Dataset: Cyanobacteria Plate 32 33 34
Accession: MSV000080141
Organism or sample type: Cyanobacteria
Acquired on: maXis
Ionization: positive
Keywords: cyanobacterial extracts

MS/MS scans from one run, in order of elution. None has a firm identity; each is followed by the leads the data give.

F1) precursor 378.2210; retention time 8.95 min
103.0563:4 105.0706:18[C8H9+] 106.0741:6 180.0811:6[C13H10N+] 182.0962:32[C13H12N+] 194.0974:5[C14H12N+] 196.1114:6[C14H14N+] 274.1577:9[C20H20N+] 300.1722:5 378.2216:100[precursor]
Call: Tentatively 4-(1-phenylethyl)-N-[4-(1-phenylethyl)phenyl]aniline, CC(c1ccccc1)c1ccc(Nc2ccc(C(C)c3ccccc3)cc2)cc1 (C28H27N, [M+H]+). Estimated probability 0.64.
Ranked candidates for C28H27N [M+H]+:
  4-(1-phenylethyl)-N-[4-(1-phenylethyl)phenyl]aniline, CC(c1ccccc1)c1ccc(Nc2ccc(C(C)c3ccccc3)cc2)cc1 (0.64)
  other (0.36)

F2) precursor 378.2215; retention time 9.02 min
103.0522:6 105.0707:37[C8H9+] 106.0725:8 180.0809:6[C13H10N+] 182.0971:36[C13H12N+] 196.1122:12[C14H14N+] 274.1611:6 300.1694:6 362.2027:5[C28H26+•] 378.2214:100[precursor]
Call: Tentatively 4-(1-phenylethyl)-N-[4-(1-phenylethyl)phenyl]aniline, CC(c1ccccc1)c1ccc(Nc2ccc(C(C)c3ccccc3)cc2)cc1 (C28H27N, [M+H]+). Estimated probability 0.64.
Ranked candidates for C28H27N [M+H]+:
  4-(1-phenylethyl)-N-[4-(1-phenylethyl)phenyl]aniline, CC(c1ccccc1)c1ccc(Nc2ccc(C(C)c3ccccc3)cc2)cc1 (0.64)
  other (0.36)

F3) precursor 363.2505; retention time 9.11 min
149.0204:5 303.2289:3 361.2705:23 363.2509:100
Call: Best ion formula, uncertain: C20H36NaO4+.

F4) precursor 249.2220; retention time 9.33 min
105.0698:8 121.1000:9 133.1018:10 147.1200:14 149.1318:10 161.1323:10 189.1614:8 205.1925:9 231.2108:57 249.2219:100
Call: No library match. Formula candidates: C17H29O+ 0.94. Assuming C17H29O+: peaks explained: 231.2108 C17H27+, 161.1323 C12H17+, 149.1318 C11H17+, 133.1018 C10H13+, 121.1000 C9H13+, 105.0698 C8H9+. Neutral losses: H2O to 231.2108.

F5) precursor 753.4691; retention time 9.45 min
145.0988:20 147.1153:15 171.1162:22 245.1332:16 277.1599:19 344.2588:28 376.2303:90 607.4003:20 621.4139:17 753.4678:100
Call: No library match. No formula scored well. Fragments with one fitting formula: 171.1162 C13H15+.

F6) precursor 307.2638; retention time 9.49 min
107.0858:21[C8H11+] 109.1015:18[C8H13+] 121.1014:28[C9H13+] 131.0859:20[C10H11+] 135.1170:22[C10H15+] 165.1630:16[C12H21+] 177.1637:20[C13H21+] 243.2108:47[C18H27+ loss of C2H8O2] 261.2220:60[C18H29O+ loss of C2H6O] 307.2628:100[precursor]
Call: Tentatively the lipid FA 18:3 ethyl ester (C20H34O2, [M+H]+). Estimated probability 0.56.

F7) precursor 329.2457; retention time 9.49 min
95.0869:5 143.1066:5[C8H15O2+] 155.1057:4[C9H15O2+] 207.2106:10[C15H27+] 221.2247:4 231.2091:11 249.2213:16[C17H29O+ loss of C3H5NaO] 250.2220:7 295.2630:12 329.2451:100[precursor]
Call: Ion C20H34NaO2+, likely [M+Na]+ of C20H34O2; structure open. Estimated probability 0.89.

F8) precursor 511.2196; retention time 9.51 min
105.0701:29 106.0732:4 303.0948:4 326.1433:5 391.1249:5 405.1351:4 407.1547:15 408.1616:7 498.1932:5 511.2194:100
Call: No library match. No formula scored well. Fragments with one fitting formula: 105.0701 C8H9+.

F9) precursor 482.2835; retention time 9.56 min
103.0575:7 105.0705:66[C8H9+] 182.0967:15[C13H12N+] 258.1250:7 263.2019:6 274.1590:11[C20H20N+] 275.1601:7 300.1706:7 480.5485:5 482.2849:100[precursor]
Call: Ion C36H36N+, likely [M+H]+ of C36H35N; structure open. This scan alone may not settle the call. Estimated probability 0.74.
Ranked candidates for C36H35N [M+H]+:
  N,4-bis(1-phenylethyl)-N-[4-(1-phenylethyl)phenyl]aniline, CC(c1ccccc1)c1ccc(N(c2ccc(C(C)c3ccccc3)cc2)C(C)c2ccccc2)cc1 (0.24)
  other (0.76)

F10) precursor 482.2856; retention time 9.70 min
103.0547:5[C8H7+] 105.0707:51[C8H9+] 106.0733:5 284.1434:13[C21H18N+] 362.1909:29[C27H24N+] 363.1927:8 377.2126:6[C28H27N+•] 378.2207:13[C28H28N+] 379.2235:6 482.2846:100[precursor]
Call: [M+H]+ of C36H35N; a weak lead is N,4-bis(1-phenylethyl)-N-[4-(1-phenylethyl)phenyl]aniline, CC(c1ccccc1)c1ccc(N(c2ccc(C(C)c3ccccc3)cc2)C(C)c2ccccc2)cc1 or something close to it. Estimated probability 0.51.
Ranked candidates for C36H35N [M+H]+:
  N,4-bis(1-phenylethyl)-N-[4-(1-phenylethyl)phenyl]aniline, CC(c1ccccc1)c1ccc(N(c2ccc(C(C)c3ccccc3)cc2)C(C)c2ccccc2)cc1 (0.34)
  other (0.66)

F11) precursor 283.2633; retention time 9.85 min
121.1001:15[C9H13+] 135.1163:24[C10H15+] 137.1325:16[C10H17+] 149.1341:26 163.1481:14 219.2102:100[C16H27+ loss of C2H8O2] 220.2151:21 237.2213:77[C16H29O+ loss of C2H6O] 238.2259:18 283.2635:36[precursor]
Call: Ion C18H35O2+, likely [M+H]+ of C18H34O2; structure open. Estimated probability 0.86.

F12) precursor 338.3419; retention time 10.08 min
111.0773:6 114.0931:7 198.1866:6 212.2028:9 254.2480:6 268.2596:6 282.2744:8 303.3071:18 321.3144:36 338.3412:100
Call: Probably FA 22:1 amide, C22H43NO, as [M+H]+.

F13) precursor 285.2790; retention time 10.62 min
101.0627:8 145.1258:4 219.2153:4 237.2211:4[C16H29O+ loss of C2H8O] 244.8855:4 257.2476:100[C16H33O2+ loss of C2H4] 258.2508:20 275.2589:17 276.2644:6 285.2795:21[precursor]
Call: [M+H]+ of C18H36O2; probably ethyl hexadecanoate, CCCCCCCCCCCCCCCC(=O)OCC or a near isomer. Class: Fatty Acyls. Estimated probability 0.73.
Ranked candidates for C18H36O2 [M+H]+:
  ethyl hexadecanoate, CCCCCCCCCCCCCCCC(=O)OCC (0.73)
  other (0.27)

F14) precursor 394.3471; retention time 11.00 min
134.0957:14[C9H12N+] 158.9655:3 322.2527:9[C23H32N+ (piece *C(C)(C)c1ccc(Nc2ccc(C(C)(C)CC(C)(C)C)cc2)cc1)] 392.3790:4 394.3468:100[precursor]
Call: [M+H]+ of C28H43N, probably DODPA, CC(C)(C)CC(C)(C)c1ccc(Nc2ccc(C(C)(C)CC(C)(C)C)cc2)cc1. Class: Benzene and substituted derivatives. Estimated probability 0.81.
Ranked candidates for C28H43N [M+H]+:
  DODPA, CC(C)(C)CC(C)(C)c1ccc(Nc2ccc(C(C)(C)CC(C)(C)C)cc2)cc1 (0.81)
  CCC(C)CC(C)(C)c1ccc(Nc2ccc(C(C)(C)CC(C)(C)C)cc2)cc1 (0.09)
  other (0.10)

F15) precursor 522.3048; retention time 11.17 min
124.0876:4 156.1379:4[C9H18NO+] 243.0719:3 244.0789:4[C8H15NNaO6+] 260.0767:4[C10H14NO7+] 522.3055:100[precursor]
Call: Best ion formula, uncertain: C26H45NNaO8+. This scan alone may not settle the call. Estimated probability 0.72.

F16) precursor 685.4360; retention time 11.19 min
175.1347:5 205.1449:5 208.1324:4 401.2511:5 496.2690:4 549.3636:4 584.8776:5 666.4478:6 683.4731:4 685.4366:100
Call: Best ion formula, uncertain: C42H63NaO4P+. Another ion of the same compound would help confirm this.

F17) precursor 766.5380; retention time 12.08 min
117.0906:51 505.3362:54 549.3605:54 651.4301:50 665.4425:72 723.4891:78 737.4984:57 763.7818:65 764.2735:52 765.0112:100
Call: Best ion formula, uncertain: C43H77NO8P+.
